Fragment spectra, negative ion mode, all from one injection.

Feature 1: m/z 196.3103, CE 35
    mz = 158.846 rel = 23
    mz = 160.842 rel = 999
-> Reads as inorganic or metal-containing ion. Estimated probability 0.80. tR 881 s.

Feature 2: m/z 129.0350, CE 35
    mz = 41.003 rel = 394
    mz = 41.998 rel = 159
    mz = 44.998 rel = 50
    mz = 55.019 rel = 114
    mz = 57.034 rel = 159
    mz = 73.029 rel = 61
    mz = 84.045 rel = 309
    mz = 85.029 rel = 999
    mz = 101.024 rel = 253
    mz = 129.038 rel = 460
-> Not annotated. tR 881 s.

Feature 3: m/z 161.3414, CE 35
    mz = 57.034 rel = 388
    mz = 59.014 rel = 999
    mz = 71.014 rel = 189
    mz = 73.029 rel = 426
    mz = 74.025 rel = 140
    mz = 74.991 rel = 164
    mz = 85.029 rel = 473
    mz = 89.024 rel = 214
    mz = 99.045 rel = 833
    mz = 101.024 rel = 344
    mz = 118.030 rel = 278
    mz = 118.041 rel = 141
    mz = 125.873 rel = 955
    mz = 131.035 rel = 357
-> Not annotated. tR 881 s.

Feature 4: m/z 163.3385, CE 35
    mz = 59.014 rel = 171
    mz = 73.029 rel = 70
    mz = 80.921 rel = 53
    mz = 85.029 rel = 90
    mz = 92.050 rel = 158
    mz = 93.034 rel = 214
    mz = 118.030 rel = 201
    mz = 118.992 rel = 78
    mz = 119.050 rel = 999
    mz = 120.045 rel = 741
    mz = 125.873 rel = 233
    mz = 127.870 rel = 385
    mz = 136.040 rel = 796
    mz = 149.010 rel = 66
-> Not annotated. tR 881 s.

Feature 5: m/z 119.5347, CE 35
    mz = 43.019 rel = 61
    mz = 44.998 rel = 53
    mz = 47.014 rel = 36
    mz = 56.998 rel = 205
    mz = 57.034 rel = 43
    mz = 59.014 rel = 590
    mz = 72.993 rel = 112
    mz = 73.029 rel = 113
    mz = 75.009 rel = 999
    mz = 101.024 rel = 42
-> No confident match or formula. tR 881 s.

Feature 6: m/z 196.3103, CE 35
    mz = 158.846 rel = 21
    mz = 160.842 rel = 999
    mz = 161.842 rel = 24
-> Reads as inorganic or metal-containing ion. Estimated probability 0.80. tR 882 s.

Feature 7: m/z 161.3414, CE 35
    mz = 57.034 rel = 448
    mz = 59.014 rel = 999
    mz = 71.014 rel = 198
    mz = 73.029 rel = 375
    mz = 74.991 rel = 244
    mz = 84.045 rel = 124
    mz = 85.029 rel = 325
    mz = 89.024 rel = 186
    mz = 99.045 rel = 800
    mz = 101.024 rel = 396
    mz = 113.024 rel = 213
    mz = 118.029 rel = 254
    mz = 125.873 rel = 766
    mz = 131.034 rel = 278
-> No annotation. tR 882 s.

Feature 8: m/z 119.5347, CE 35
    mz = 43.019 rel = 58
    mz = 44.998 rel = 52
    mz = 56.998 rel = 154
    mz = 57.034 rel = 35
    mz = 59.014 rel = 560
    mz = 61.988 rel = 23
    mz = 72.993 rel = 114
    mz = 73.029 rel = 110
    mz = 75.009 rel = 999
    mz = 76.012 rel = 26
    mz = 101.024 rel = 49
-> No annotation. tR 882 s.

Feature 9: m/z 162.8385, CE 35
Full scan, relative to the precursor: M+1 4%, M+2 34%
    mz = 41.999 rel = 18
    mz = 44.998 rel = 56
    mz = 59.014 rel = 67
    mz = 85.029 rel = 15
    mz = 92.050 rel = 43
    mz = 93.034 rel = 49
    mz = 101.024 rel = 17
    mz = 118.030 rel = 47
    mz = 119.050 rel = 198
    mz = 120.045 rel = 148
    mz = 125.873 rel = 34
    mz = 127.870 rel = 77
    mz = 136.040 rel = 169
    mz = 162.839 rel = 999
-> No confident match or formula. tR 882 s.

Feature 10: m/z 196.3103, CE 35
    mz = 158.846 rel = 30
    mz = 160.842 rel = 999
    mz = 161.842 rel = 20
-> Reads as inorganic or metal-containing ion. Estimated probability 0.80. tR 883 s.

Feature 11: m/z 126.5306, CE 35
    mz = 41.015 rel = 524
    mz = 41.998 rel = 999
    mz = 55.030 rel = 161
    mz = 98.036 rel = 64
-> Not annotated. tR 883 s.

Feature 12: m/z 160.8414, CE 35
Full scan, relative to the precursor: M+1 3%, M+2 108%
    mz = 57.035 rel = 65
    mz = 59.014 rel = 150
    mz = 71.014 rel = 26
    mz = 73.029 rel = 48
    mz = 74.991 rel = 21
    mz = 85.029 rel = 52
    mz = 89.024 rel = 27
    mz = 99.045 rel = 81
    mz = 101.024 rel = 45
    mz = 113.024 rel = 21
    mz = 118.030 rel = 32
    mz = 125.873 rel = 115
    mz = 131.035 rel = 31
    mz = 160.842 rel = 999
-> No annotation. tR 883 s.

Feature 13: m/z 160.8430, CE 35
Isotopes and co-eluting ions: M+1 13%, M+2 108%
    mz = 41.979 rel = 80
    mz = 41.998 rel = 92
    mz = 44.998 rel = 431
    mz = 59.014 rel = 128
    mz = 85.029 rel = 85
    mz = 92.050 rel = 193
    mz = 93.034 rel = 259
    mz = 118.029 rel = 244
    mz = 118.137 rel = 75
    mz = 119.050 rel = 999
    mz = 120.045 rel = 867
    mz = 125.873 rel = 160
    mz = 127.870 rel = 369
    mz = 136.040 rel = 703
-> No confident match or formula. tR 883 s.

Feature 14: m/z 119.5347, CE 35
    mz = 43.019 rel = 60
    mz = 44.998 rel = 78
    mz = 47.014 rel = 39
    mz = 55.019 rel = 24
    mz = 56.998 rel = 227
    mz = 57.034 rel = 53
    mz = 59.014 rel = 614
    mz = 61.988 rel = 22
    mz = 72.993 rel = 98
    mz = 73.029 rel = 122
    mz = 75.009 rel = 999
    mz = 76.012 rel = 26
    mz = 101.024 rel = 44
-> Unknown. tR 883 s.

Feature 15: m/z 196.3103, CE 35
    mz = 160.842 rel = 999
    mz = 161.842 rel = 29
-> Reads as inorganic or metal-containing ion. Estimated probability 0.80. tR 884 s.

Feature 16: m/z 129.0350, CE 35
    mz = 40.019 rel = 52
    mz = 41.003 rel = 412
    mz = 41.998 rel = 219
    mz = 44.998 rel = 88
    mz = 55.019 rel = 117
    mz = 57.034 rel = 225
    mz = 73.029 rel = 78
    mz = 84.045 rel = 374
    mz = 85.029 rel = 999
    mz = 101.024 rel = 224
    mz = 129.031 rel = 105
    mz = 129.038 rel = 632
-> Unknown. tR 884 s.

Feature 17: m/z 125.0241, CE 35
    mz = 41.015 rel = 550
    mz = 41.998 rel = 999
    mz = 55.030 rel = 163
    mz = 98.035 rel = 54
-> Low-mass fragments fit 55.030 C2H3N2-. The spectrum may be mixed. tR 884 s.

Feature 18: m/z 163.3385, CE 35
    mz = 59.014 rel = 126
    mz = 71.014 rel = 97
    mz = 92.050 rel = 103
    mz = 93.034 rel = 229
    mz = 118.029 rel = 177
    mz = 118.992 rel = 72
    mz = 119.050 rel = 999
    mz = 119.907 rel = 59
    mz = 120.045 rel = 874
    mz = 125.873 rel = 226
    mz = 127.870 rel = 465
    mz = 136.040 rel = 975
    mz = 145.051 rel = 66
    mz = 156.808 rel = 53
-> Unassigned. tR 884 s.

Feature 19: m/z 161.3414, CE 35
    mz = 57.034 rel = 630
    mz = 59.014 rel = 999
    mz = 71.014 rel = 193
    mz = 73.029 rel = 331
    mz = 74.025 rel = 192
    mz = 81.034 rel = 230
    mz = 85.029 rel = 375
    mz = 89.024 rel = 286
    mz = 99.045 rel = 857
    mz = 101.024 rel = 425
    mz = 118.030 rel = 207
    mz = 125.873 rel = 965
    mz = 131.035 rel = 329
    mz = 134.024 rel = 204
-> No confident match or formula. tR 884 s.

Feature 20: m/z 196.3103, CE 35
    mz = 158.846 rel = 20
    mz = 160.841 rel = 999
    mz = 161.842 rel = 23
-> Reads as inorganic or metal-containing ion. Estimated probability 0.80. tR 885 s.

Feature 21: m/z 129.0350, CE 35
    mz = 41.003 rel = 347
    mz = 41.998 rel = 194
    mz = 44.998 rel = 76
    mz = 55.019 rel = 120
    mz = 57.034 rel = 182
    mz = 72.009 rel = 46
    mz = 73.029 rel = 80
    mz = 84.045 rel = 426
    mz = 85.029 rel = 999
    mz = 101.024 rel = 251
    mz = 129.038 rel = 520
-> No confident match or formula. tR 885 s.

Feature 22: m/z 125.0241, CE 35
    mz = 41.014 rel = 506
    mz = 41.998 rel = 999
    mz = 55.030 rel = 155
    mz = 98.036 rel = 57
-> Low-mass fragments fit 55.030 C2H3N2-. The spectrum may be mixed. tR 885 s.

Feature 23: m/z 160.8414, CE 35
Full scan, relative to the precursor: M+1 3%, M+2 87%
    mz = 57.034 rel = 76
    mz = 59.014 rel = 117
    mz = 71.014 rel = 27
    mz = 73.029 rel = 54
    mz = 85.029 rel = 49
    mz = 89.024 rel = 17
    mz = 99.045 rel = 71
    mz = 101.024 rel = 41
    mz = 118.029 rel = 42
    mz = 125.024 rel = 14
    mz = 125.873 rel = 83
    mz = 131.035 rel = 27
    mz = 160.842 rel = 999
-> No confident match or formula. tR 885 s.

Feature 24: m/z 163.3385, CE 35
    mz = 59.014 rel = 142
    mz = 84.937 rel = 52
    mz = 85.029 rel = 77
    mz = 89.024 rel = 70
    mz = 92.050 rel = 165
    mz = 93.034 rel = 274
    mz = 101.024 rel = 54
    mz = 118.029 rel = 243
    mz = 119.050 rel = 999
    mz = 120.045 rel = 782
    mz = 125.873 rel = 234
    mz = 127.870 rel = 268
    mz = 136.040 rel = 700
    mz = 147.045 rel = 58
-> Unassigned. tR 885 s.

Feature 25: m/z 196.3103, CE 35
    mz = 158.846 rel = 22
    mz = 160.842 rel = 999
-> Reads as inorganic or metal-containing ion. Estimated probability 0.80. tR 885 s.

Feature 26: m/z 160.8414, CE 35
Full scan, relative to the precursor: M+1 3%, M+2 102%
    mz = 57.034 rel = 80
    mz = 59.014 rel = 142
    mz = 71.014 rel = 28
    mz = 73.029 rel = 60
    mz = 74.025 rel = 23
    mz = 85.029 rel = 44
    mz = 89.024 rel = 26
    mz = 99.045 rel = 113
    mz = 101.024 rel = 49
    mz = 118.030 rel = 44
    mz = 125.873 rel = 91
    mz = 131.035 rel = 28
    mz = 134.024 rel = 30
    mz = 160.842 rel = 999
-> No confident match or formula. tR 886 s.

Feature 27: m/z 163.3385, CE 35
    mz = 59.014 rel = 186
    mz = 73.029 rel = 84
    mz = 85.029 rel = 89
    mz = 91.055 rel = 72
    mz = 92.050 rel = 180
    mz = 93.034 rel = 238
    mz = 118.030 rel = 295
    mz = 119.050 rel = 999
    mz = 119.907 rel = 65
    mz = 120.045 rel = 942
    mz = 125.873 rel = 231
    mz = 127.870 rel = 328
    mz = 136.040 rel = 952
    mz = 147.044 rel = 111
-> Unknown. tR 886 s.

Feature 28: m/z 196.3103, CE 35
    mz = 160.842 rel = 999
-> Reads as inorganic or metal-containing ion. Estimated probability 0.80. tR 886 s.

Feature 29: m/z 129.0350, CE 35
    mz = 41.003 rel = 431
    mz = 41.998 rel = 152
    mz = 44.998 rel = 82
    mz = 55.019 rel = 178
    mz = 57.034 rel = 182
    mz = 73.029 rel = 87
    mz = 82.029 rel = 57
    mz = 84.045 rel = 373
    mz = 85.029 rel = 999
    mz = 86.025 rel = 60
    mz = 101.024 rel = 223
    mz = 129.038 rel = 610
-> Unassigned. tR 887 s.

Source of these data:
Acquired on: Thermo Orbitrap Exploris 480
This injection: run type: pooled QC; sample source: Solvent Mixture; chromatography: Reversed phase; ACQUITY UPLC HSS C18 (100 x 2.1mm,1.8um); material: Urine
Project: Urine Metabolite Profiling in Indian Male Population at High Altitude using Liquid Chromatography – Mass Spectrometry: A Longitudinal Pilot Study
